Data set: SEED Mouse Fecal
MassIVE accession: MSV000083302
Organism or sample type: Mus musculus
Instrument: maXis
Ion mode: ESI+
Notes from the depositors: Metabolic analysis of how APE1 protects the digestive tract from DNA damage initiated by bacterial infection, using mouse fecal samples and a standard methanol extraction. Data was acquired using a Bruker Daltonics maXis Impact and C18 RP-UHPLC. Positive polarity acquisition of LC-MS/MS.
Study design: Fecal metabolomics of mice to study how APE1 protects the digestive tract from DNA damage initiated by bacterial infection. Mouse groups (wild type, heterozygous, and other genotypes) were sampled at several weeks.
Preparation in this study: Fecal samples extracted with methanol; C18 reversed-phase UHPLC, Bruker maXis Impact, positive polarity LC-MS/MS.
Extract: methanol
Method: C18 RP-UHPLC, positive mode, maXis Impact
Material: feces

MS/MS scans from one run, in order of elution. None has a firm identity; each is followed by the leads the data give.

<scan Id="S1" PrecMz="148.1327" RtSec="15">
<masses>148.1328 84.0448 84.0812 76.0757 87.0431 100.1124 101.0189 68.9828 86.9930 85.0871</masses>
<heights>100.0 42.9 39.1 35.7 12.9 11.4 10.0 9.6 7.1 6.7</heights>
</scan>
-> Ion formula probably C7H18NO2+.

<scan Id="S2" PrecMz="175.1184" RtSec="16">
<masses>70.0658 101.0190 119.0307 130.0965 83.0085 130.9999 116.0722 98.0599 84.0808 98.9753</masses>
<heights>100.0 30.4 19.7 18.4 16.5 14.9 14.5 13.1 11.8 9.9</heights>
<ann>"C4H8N+" "" "" "C5H12N3O+ (CH3NO lost)" "" "" "" "C5H8NO+ (CH7N3O lost)" "C5H10N+ (CH5N3O2 lost)" ""</ann>
</scan>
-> [M+H]+ of C6H14N4O2; a weak lead is Arginine, NC(N)=NCCCC(N)C(=O)O or something close to it. Likely class: Carboxylic acids and derivatives.
Possible structures for C6H14N4O2 [M+H]+ (probability): Arginine, NC(N)=NCCCC(N)C(=O)O 0.45 | 2-amino-4-[carbamimidoyl(methyl)amino]butanoic acid, CN(CCC(N)C(=O)O)C(=N)N 0.03 | 2-amino-5-(hydrazinylmethylideneamino)pentanoic acid, NNC=NCCCC(N)C(=O)O 0.03 | other 0.49

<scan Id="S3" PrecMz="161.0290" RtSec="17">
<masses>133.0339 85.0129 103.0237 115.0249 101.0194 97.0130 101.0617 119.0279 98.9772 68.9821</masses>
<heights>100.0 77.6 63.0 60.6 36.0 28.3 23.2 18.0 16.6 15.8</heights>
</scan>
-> Precursor loses CO to 133.0339, CH2O2 + H2O to 97.0130.
